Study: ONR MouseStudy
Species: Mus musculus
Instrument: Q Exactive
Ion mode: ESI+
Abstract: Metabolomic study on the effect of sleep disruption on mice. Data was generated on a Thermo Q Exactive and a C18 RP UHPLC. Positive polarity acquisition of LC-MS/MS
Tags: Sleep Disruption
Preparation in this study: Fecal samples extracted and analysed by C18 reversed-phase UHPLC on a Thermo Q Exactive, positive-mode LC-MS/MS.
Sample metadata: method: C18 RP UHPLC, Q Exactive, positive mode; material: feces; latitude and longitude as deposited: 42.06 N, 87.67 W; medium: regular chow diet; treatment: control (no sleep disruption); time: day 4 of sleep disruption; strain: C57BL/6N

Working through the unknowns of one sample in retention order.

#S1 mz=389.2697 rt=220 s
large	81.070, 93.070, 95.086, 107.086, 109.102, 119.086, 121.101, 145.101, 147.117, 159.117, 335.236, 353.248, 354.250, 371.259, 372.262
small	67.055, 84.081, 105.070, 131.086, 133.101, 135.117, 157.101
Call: Precursor loses H2O to 371.259, 2 H2O to 353.248, 3 H2O to 335.236. Small ions: 159.117 C12H15+, 157.101 C12H13+, 147.117 C11H15+, 145.101 C11H13+, 135.117 C10H15+, 133.101 C10H13+, 131.086 C10H11+, 121.101 C9H13+, 119.086 C9H11+, 109.102 C8H13+, 107.086 C8H11+, 105.070 C8H9+, 95.086 C7H11+, 93.070 C7H9+, 84.081 C5H10N+, 81.070 C6H9+, 67.055 C5H7+.

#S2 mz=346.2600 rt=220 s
large	67.055 [C5H7+], 81.070 [C6H9+], 93.070 [C7H9+], 95.086 [C7H11+], 105.070 [C8H9+], 107.086 [C8H11+], 109.101 [C8H13+], 119.086 [C9H11+], 121.101 [C9H13+], 131.086 [C10H11+], 133.101 [C10H13+], 147.117 [C11H15+ loss of C7H21NO5], 195.138, 235.170 [C15H23O2+ loss of C3H13NO3], 275.200 [C18H27O2+ loss of H9NO3], 293.211 [C18H29O3+ loss of 2 H2O + NH3]
small	69.070 [C5H9+], 79.055 [C6H7+], 83.086 [C6H11+], 135.117 [C10H15+], 145.101 [C11H13+], 159.117 [C12H15+ loss of C6H21NO5]
Call: A weak lead: FA 18:2;O3, C18H32O5, [M+NH4]+.

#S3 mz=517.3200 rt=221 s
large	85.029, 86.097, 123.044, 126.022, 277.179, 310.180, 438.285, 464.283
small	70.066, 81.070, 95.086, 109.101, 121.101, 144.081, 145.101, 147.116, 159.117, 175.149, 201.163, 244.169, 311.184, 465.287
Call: Small ions: 159.117 C12H15+, 147.116 C11H15+, 145.101 C11H13+, 144.081 C10H10N+, 121.101 C9H13+, 109.101 C8H13+, 95.086 C7H11+, 86.097 C5H12N+, 85.029 C4H5O2+, 81.070 C6H9+, 70.066 C4H8N+. Possible markers: 86.097 (leucine or isoleucine immonium).

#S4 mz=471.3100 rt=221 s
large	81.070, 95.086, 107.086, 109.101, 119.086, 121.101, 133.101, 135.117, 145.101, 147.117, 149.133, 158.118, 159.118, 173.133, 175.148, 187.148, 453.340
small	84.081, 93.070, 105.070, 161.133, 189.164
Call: Small ions: 173.133 C13H17+, 161.133 C12H17+, 159.118 C12H15+, 149.133 C11H17+, 147.117 C11H15+, 145.101 C11H13+, 135.117 C10H15+, 133.101 C10H13+, 121.101 C9H13+, 119.086 C9H11+, 109.101 C8H13+, 107.086 C8H11+, 105.070 C8H9+, 95.086 C7H11+, 93.070 C7H9+, 84.081 C5H10N+, 81.070 C6H9+. Possible markers: 84.081 (lysine or pipecolate immonium).

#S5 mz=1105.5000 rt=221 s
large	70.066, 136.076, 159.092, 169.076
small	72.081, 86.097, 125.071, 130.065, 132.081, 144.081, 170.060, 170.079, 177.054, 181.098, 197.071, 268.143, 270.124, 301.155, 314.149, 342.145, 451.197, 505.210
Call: Small ions: 159.092 C10H11N2+, 144.081 C10H10N+, 132.081 C9H10N+, 130.065 C9H8N+, 86.097 C5H12N+, 70.066 C4H8N+. Possible markers: 159.092 (tryptophan immonium), 70.066 (proline immonium).

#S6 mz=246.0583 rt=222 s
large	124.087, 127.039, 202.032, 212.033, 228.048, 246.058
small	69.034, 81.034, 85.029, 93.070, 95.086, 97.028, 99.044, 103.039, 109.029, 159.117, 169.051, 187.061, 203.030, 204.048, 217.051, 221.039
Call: Ion C13H12NO2S+, likely [M+H]+ of C13H11NO2S; structure open.

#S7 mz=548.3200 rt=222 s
large	85.029 [C4H5O2+], 109.101 [C8H13+], 122.027, 130.050, 379.301 [C24H43OS+ loss of C3H7NO7], 397.311 [C24H45O2S+ loss of C3H5NO6], 398.315, 415.322 [C24H47O3S+ loss of C3H3NO5]
small	60.081, 70.065, 81.070 [C6H9+], 95.086 [C7H11+], 97.065 [C6H9O+], 107.086 [C8H11+], 127.112 [C8H15O+], 133.101 [C10H13+], 145.102 [C11H13+], 164.038 [C5H10NO3S+], 223.170 [C14H23O2+], 229.159 [C16H21O+], 406.307 [C25H42O4+•], 416.322
Call: Tentative composition C27H50NO8S+. Likely class: Steroids and steroid derivatives. A better scan would help confirm this.

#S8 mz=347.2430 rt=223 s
large	81.070 [C6H9+], 95.086 [C7H11+], 275.201 [C18H27O2+ loss of H8O4], 293.211 [C18H29O3+ loss of 3 H2O], 294.214
small	67.055 [C5H7+], 83.086 [C6H11+], 93.070 [C7H9+], 107.086 [C8H11+], 109.101 [C8H13+], 119.086 [C9H11+], 121.101 [C9H13+], 131.086 [C10H11+], 133.101 [C10H13+], 145.101 [C11H13+], 147.117 [C11H15+], 153.091 [C9H13O2+ loss of C9H22O4], 167.107 [C10H15O2+ loss of C8H20O4], 257.190 [C18H25O+ loss of H10O5], 265.216 [C17H29O2+ loss of CH6O4], 276.204, 311.221 [C18H31O4+ loss of 2 H2O]
Call: Ion C18H35O6+, likely [M+H]+ of C18H34O6; structure open.
Chance of each structure for C18H34O6 [M+H]+: Phloionic acid, O=C(O)CCCCCCCC(O)C(O)CCCCCCCC(=O)O (0.30); none of these (0.70)

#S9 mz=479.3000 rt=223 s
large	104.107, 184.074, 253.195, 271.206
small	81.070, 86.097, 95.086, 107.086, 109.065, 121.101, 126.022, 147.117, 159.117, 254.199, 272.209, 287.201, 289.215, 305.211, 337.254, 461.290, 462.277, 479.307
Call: Ranked ion formulas (unconfirmed): C28H39N4O3+ 0.28. Precursor loses H2O to 461.290. Small ions: 159.117 C12H15+, 147.117 C11H15+, 121.101 C9H13+, 107.086 C8H11+, 104.107 C5H14NO+, 95.086 C7H11+, 86.097 C5H12N+, 81.070 C6H9+. Possible markers: 104.107 (choline).

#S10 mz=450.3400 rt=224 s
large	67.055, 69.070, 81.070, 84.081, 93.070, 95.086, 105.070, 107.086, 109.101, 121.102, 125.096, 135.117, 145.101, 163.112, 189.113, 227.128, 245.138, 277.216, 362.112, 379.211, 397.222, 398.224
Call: Small ions: 145.101 C11H13+, 135.117 C10H15+, 121.102 C9H13+, 109.101 C8H13+, 107.086 C8H11+, 105.070 C8H9+, 95.086 C7H11+, 93.070 C7H9+, 84.081 C5H10N+, 81.070 C6H9+, 69.070 C5H9+, 67.055 C5H7+. Possible markers: 84.081 (lysine or pipecolate immonium).

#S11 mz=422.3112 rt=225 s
large	67.055 [C5H7+], 71.086 [C5H11+], 81.070 [C6H9+], 83.086 [C6H11+], 93.070 [C7H9+], 95.086 [C7H11+], 97.101 [C7H13+], 99.081 [C6H11O+], 109.101 [C8H13+], 123.117 [C9H15+], 125.096 [C8H13O+], 149.133 [C11H17+], 151.112 [C10H15O+], 159.117 [C12H15+], 161.133 [C12H17+], 173.118 [C9H17O3+], 177.128 [C12H17O+], 179.143 [C12H19O+], 189.112 [C9H17O4+], 195.138 [C12H19O2+], 215.165 [C12H23O3+], 277.216 [C18H29O2+ loss of C3H15NO5]
Call: Likely the lipid MG 18:1;O3 (C21H40O7, [M+NH4]+).

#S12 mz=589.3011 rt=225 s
large	122.027, 333.183, 346.192 [C22H24N3O+], 348.208 [C22H26N3O+], 406.212 [C24H28N3O3+ loss of C9H13NO3], 464.218 [C26H30N3O5+ loss of C7H11NO], 465.224 [C28H33O6+ loss of C5H8N4], 589.302 [C33H41N4O6+ precursor]
small	81.070 [C6H9+], 95.085 [C7H11+], 133.102, 147.117 [C11H15+], 159.117 [C12H15+], 299.139 [C17H19N2O3+], 347.197, 349.212, 392.198, 405.204, 407.218, 421.236, 422.239, 466.229
Call: Ion C33H41N4O6+, likely [M+H]+ of C33H40N4O6; structure open. Likely class: Tetrapyrroles and derivatives.
Chance of each structure for C33H40N4O6 [M+H]+: CC=C1C(=CC2=NC(=Cc3[nH]c(CC4NC(=O)C(CC)=C4C)c(C)c3CCC(=O)O)C(CCC(=O)O)=C2C)NC(=O)C1C (in silico) (0.10); none of these (0.90)

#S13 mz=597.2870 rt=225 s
large	126.022 [C2H8NO3S+], 462.267, 464.283, 465.287
small	86.097 [C5H12N+], 95.086 [C7H11+], 121.101 [C9H13+], 135.117 [C10H15+], 145.101 [C11H13+], 147.117 [C11H15+], 159.117 [C12H15+], 161.133 [C12H17+], 175.148 [C13H19+], 199.148 [C15H19+], 201.164 [C15H21+], 208.064 [C7H14NO4S+], 215.180 [C16H23+], 319.244, 337.252, 339.266, 463.272, 482.293
Call: Tentatively Taurochenodeoxycholic acid 3-sulfate, CC(CCC(=O)NCCS(=O)(=O)O)C1CCC2C3C(O)CC4CC(OS(=O)(=O)O)CCC4(C)C3CCC12C or a related isomer (C26H45NO9S2, [M+NH4]+).
Chance of each structure for C26H45NO9S2 [M+NH4]+: Taurochenodeoxycholic acid 3-sulfate, CC(CCC(=O)NCCS(=O)(=O)O)C1CCC2C3C(O)CC4CC(OS(=O)(=O)O)CCC4(C)C3CCC12C (0.17); Taurochenodeoxycholic acid 7-sulfate, CC(CCC(=O)NCCS(=O)(=O)O)C1CCC2C3C(OS(=O)(=O)O)CC4CC(O)CCC4(C)C3CCC12C (0.04); none of these (0.79)

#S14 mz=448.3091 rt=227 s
large	448.307 [C26H42NO5+ precursor]
small	67.055 [C5H7+], 81.070 [C6H9+], 83.086 [C6H11+], 84.081 [C5H10N+], 86.097 [C5H12N+], 93.070 [C7H9+], 95.086 [C7H11+], 99.080 [C6H11O+], 107.086 [C8H11+], 109.101 [C8H13+], 119.086 [C9H11+], 121.101 [C9H13+], 133.101 [C10H13+], 142.123 [C8H16NO+], 145.102 [C11H13+], 147.117 [C11H15+], 159.118 [C12H15+], 169.134, 211.181, 255.207, 271.206 [C19H27O+ loss of C7H15NO4]
Call: Tentative composition C26H42NO5+. The call may need more than this one scan.

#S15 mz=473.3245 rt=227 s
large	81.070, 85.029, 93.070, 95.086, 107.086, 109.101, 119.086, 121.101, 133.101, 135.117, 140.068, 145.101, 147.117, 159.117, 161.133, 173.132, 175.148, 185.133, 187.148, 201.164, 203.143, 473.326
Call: Small ions: 173.132 C13H17+, 161.133 C12H17+, 159.117 C12H15+, 147.117 C11H15+, 145.101 C11H13+, 135.117 C10H15+, 133.101 C10H13+, 121.101 C9H13+, 119.086 C9H11+, 109.101 C8H13+, 107.086 C8H11+, 95.086 C7H11+, 93.070 C7H9+, 85.029 C4H5O2+, 81.070 C6H9+.

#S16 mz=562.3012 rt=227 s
large	411.289, 429.300 [C24H45O4S+ loss of C3H3NO5], 430.304, 482.348 [C27H48NO6+ loss of SO3]
small	70.065, 81.070 [C6H9+], 84.081, 86.097, 93.070, 95.086 [C7H11+], 107.085 [C8H11+], 109.101 [C8H13+], 125.096, 145.101 [C11H13+], 147.117, 159.117 [C12H15+], 236.150 [C10H22NO5+], 269.191 [C19H25O+], 393.281 [C24H41O2S+ loss of C3H7NO7], 394.281, 412.293, 483.350
Call: Tentative composition C27H48NO9S+.

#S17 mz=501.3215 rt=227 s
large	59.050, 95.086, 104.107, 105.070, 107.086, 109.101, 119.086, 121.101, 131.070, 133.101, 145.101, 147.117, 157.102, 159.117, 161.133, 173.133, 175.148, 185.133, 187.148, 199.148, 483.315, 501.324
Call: Small ions: 173.133 C13H17+, 161.133 C12H17+, 159.117 C12H15+, 157.102 C12H13+, 147.117 C11H15+, 145.101 C11H13+, 133.101 C10H13+, 121.101 C9H13+, 119.086 C9H11+, 109.101 C8H13+, 107.086 C8H11+, 105.070 C8H9+, 104.107 C5H14NO+, 95.086 C7H11+, 59.050 C3H7O+. Possible markers: 104.107 (choline).

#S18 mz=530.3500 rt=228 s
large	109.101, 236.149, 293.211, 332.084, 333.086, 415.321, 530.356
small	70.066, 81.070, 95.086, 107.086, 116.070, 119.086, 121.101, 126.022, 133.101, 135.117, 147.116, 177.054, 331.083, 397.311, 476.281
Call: Small ions: 135.117 C10H15+, 133.101 C10H13+, 121.101 C9H13+, 119.086 C9H11+, 116.070 C5H10NO2+, 109.101 C8H13+, 107.086 C8H11+, 95.086 C7H11+, 81.070 C6H9+, 70.066 C4H8N+. Possible markers: 70.066 (proline immonium).

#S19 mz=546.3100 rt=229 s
large	59.050 [C3H7O+], 81.070 [C6H9+], 86.097 [C5H12N+], 95.086 [C7H11+], 109.101 [C8H13+], 120.081 [C8H10N+], 121.101 [C9H13+], 131.070 [C6H11O3+], 137.060 [C8H9O2+], 140.068, 145.102 [C11H13+], 177.055 [C10H9O3+], 253.195 [C19H25+], 269.190 [C19H25O+], 271.205 [C19H27O+], 337.252 [C24H33O+], 377.285 [C24H41OS+ loss of C3H7NO7], 395.294, 413.306 [C24H45O3S+ loss of C3H3NO5], 414.309, 466.353 [C27H48NO5+ loss of SO3], 467.354
Call: Tentative composition C27H48NO8S+.

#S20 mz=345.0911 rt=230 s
large	228.048 [C13H10NOS+ loss of C4H7NO3]
small	67.055, 69.070, 81.070, 83.086, 93.070, 95.086, 107.085, 109.101, 119.086, 121.101, 133.101, 182.060, 229.051, 250.141, 256.042 [C14H10NO2S+ loss of C3H7NO2], 257.047, 274.053 [C14H12NO3S+ loss of C3H5NO], 275.057, 285.069, 327.079, 345.091 [C17H17N2O4S+ precursor]
Call: Ion C17H17N2O4S+, likely [M+H]+ of C17H16N2O4S; structure open. A better scan would help confirm this.

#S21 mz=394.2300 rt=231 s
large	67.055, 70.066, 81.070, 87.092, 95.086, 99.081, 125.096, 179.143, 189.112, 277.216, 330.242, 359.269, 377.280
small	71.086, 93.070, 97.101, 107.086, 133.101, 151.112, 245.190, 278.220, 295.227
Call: Small ions: 133.101 C10H13+, 107.086 C8H11+, 97.101 C7H13+, 95.086 C7H11+, 93.070 C7H9+, 87.092 C4H11N2+, 81.070 C6H9+, 71.086 C5H11+, 70.066 C4H8N+, 67.055 C5H7+. Possible markers: 70.066 (proline immonium).

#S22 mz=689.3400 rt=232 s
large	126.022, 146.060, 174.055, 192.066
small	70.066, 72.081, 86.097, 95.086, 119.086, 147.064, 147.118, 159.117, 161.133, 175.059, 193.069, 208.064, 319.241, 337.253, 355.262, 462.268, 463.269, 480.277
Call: Small ions: 159.117 C12H15+, 86.097 C5H12N+.
